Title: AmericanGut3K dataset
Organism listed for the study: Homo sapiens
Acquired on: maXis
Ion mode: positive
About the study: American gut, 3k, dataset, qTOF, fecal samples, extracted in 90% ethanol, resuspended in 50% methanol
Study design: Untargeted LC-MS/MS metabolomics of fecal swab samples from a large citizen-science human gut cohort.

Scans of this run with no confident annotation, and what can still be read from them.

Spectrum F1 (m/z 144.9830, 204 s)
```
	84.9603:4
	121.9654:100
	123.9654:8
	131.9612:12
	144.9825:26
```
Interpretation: Reads as inorganic or metal-containing ion.

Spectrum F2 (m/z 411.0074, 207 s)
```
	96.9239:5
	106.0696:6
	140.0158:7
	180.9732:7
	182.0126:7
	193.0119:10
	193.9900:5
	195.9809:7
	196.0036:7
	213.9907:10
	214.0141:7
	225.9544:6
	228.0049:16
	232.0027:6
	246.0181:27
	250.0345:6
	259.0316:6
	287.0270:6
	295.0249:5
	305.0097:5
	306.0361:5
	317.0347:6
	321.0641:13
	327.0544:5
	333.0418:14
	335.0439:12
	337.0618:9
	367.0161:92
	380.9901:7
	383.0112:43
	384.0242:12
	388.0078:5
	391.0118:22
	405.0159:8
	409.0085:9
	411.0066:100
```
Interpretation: Losses from the precursor: CO to 383.0112, CO2 to 367.0161.

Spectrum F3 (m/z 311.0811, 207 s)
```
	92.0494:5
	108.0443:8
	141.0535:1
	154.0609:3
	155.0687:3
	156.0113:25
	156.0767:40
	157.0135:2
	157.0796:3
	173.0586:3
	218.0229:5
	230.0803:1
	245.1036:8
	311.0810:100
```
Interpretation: Likely Sulfadimethoxine, COc1cc(NS(=O)(=O)c2ccc(N)cc2)nc(OC)n1 (C12H14N4O4S, [M+H]+).
Candidates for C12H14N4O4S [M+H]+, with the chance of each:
  Sulfadimethoxine, COc1cc(NS(=O)(=O)c2ccc(N)cc2)nc(OC)n1 79%
  sulphamoprine, COc1cc(OC)nc(NS(=O)(=O)c2ccc(N)cc2)n1 9%
  Sulfadoxine, COc1ncnc(NS(=O)(=O)c2ccc(N)cc2)c1OC 5%
  not listed 7%
Annotated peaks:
  311.0810 C12H15N4O4S+ (precursor)
  245.1036 C12H13N4O2+ (loss of H2O2S)
  218.0229 C6H8N3O4S+ (loss of C6H7N)
  156.0767 C6H10N3O2+
  156.0113 C6H6NO2S+
  154.0609 C6H8N3O2+
  108.0443 C6H6NO+
  92.0494 C6H6N+

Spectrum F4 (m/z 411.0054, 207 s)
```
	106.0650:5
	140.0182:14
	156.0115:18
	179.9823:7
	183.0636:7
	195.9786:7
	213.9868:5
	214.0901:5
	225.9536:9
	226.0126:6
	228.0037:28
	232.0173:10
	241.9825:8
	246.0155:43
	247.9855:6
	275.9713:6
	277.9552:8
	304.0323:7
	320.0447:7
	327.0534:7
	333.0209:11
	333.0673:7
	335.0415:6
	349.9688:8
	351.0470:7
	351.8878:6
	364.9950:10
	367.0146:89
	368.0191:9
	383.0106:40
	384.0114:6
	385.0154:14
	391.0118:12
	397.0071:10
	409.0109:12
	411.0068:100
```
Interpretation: Losses from the precursor: CO to 383.0106, CO2 to 367.0146.

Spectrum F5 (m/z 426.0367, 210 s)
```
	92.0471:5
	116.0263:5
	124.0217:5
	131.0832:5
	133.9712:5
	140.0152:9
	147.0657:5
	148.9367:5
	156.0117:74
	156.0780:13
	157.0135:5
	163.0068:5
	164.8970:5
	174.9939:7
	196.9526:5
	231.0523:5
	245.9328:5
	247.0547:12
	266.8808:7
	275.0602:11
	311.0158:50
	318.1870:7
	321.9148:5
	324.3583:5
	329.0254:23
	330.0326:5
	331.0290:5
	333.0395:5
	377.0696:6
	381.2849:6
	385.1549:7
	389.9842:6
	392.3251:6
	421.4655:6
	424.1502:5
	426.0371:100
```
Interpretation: C15H16N5O4S3+; most likely C15H15N5O4S3 as [M+H]+. No structure assigned. A better scan would help confirm this.
Candidates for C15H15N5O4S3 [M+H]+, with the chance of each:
  Cc1nnc(NS(=O)(=O)c2ccc(NS(=O)(=O)c3ccc(N)cc3)cc2)s1 (in silico) 16%
  not listed 84%
Annotated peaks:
  426.0371 C15H16N5O4S3+ (precursor)
  330.0326 C10H12N5O4S2+ (loss of C5H4S)
  329.0254 C10H11N5O4S2+•
  311.0158 C12H11N2O4S2+
  275.0602 C12H11N4O2S+
  156.0117 C6H6NO2S+
  148.9367 C3HO3S2+
  124.0217 C6H6NS+

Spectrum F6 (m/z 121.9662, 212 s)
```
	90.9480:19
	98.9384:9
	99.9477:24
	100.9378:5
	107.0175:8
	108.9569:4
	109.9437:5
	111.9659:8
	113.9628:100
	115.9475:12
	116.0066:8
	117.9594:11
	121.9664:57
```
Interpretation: Reads as inorganic or metal-containing ion.

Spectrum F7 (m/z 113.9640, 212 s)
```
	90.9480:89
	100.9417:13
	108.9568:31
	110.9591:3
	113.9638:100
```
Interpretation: Reads as inorganic or metal-containing ion.

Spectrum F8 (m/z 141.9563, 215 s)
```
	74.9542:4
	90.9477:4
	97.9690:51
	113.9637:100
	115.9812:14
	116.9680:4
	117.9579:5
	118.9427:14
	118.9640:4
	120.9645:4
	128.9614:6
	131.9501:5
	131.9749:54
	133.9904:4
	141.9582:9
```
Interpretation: Reads as inorganic or metal-containing ion.

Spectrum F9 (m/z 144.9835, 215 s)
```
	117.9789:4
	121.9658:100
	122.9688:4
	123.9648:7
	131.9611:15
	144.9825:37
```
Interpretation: Reads as inorganic or metal-containing ion.

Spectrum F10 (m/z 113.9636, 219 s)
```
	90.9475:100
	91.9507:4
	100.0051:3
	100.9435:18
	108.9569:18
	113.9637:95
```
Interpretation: Reads as inorganic or metal-containing ion.

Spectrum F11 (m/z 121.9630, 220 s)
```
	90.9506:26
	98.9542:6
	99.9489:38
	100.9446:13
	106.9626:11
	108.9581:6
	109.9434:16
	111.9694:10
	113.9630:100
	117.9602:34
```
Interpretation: Reads as inorganic or metal-containing ion.

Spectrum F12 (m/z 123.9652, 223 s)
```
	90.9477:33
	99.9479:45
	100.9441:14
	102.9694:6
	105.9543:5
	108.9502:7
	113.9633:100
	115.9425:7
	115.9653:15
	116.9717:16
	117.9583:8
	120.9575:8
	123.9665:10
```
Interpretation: Reads as inorganic or metal-containing ion.

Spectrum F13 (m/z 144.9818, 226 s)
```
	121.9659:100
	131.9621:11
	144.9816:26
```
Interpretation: Reads as inorganic or metal-containing ion.

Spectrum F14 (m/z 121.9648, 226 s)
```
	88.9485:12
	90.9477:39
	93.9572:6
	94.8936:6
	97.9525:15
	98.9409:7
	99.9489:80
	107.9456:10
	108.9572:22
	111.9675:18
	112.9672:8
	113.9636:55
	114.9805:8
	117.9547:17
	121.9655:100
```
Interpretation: Reads as inorganic or metal-containing ion.

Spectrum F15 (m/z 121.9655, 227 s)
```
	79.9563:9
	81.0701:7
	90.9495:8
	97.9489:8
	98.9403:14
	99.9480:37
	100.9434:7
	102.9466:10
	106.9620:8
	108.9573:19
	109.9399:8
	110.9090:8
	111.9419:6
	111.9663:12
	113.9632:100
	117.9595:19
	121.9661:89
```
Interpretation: Reads as inorganic or metal-containing ion.

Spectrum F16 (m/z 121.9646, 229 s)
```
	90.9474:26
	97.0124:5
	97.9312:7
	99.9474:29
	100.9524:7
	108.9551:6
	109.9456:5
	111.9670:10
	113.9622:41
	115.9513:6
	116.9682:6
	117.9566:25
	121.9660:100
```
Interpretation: Reads as inorganic or metal-containing ion.
